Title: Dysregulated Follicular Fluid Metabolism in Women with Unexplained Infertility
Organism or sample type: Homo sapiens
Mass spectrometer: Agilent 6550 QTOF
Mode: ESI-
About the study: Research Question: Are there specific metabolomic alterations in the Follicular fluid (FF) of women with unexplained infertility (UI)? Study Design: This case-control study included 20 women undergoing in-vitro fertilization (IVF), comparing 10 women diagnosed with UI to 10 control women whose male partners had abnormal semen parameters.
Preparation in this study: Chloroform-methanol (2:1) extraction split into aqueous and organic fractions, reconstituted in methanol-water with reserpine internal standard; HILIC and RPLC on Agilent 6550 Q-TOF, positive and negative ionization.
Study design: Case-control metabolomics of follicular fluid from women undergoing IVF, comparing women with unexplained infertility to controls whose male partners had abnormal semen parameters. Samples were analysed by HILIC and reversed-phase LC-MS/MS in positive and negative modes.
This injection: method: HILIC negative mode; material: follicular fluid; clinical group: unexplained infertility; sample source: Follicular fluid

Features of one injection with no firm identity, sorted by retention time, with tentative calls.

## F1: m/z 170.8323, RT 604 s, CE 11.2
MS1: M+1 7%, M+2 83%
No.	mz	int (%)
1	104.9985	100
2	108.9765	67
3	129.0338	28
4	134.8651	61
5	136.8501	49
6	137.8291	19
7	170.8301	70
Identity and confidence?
Reads as inorganic or metal-containing ion. A better scan would help confirm this. Estimated probability 0.78.

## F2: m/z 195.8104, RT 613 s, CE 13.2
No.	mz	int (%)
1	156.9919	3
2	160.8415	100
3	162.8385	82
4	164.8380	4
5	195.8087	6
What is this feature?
Reads as inorganic or metal-containing ion. Estimated probability 0.80.

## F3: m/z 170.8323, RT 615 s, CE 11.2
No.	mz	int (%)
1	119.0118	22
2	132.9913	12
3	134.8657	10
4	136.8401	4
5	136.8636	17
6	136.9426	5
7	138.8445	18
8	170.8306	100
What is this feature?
Reads as inorganic or metal-containing ion. A better scan would help confirm this. Estimated probability 0.78.

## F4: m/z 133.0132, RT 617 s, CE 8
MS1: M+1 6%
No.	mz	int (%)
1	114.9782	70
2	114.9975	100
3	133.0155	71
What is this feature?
Tentative composition C4H5O5-. A better scan would help confirm this.

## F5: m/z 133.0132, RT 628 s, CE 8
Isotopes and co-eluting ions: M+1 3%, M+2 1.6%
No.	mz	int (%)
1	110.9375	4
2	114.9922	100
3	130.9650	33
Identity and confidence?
Tentative composition C4H5O5-.

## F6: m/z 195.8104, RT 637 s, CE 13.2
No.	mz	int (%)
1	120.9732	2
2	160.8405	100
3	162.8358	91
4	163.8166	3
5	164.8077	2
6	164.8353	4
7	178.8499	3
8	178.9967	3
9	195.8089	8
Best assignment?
Reads as inorganic or metal-containing ion. Estimated probability 0.80.

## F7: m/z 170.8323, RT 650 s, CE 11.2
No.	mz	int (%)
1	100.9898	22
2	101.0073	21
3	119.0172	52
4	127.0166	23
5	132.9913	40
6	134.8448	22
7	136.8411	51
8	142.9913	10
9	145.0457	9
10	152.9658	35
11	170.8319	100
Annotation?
Reads as inorganic or metal-containing ion. A better scan would help confirm this. Estimated probability 0.78.

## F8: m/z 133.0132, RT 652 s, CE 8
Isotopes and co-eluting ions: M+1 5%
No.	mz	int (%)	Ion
1	100.9164	29
2	113.9585	4
3	114.9823	23
4	115.0030	100	C4H3O4- loss of H2O
5	117.0108	7
6	133.0122	51	precursor
Best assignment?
Ion C4H5O5-, likely [M-H]- of C4H6O5; structure open. Estimated probability 0.86.
Ranked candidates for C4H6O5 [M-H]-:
  32% Malic acid, O=C(O)CC(O)C(=O)O
  8% 2,4,4-trihydroxybut-3-enoic acid, O=C(O)C(O)C=C(O)O
  3% 3-hydroperoxy-4-oxobutanoic acid, O=CC(CC(=O)O)OO
  57% other

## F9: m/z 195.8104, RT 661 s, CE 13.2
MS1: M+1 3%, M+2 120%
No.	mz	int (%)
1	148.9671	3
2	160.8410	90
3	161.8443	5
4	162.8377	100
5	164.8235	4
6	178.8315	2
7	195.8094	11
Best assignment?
Reads as inorganic or metal-containing ion. Estimated probability 0.80.

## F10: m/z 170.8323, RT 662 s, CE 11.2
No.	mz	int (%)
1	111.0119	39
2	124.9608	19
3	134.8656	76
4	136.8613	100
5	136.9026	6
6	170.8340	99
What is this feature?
Reads as inorganic or metal-containing ion. A better scan would help confirm this. Estimated probability 0.78.

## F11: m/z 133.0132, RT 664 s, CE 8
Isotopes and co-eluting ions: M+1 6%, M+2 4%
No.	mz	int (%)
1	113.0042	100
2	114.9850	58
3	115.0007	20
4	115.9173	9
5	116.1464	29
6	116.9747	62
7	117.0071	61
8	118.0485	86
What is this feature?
Tentative composition C4H5O5-. Some main peaks are unassigned, so the spectrum may be mixed.

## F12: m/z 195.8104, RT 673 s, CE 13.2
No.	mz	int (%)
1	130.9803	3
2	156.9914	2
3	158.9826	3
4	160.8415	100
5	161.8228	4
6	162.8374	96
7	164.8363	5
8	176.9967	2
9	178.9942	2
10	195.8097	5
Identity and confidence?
Reads as inorganic or metal-containing ion. Estimated probability 0.80.

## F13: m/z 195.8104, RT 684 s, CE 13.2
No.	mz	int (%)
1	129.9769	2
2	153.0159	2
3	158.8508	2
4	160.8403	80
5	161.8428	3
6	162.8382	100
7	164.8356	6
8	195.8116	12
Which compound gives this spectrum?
Reads as inorganic or metal-containing ion. Estimated probability 0.80.

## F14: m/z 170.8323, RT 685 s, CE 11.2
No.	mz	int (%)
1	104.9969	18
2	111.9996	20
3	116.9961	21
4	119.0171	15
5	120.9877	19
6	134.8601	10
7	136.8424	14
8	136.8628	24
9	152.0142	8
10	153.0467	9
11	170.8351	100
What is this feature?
Reads as inorganic or metal-containing ion. A better scan would help confirm this. Estimated probability 0.78.

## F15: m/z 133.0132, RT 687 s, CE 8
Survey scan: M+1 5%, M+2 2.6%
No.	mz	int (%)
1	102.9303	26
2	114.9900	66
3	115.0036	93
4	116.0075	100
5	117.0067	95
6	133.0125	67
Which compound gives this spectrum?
Ion C4H5O5-, likely [M-H]- of C4H6O5; structure open.

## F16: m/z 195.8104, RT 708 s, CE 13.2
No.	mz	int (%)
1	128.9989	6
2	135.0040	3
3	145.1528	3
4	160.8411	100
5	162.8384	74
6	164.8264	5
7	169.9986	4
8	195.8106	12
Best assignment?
Reads as inorganic or metal-containing ion. Estimated probability 0.80.

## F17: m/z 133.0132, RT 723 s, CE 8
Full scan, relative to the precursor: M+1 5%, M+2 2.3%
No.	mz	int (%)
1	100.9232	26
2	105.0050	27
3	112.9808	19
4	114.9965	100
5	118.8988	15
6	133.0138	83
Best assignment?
Tentative composition C4H5O5-. Some main peaks are unassigned, so the spectrum may be mixed.

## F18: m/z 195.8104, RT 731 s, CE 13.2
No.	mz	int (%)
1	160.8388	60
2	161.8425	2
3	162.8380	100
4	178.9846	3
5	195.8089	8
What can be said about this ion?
Reads as inorganic or metal-containing ion. Estimated probability 0.80.

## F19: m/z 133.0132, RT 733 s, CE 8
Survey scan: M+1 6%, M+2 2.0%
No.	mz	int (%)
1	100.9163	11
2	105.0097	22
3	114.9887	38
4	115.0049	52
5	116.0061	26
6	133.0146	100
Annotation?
Composition C4H5O5-; not identified further. A better scan would help confirm this.
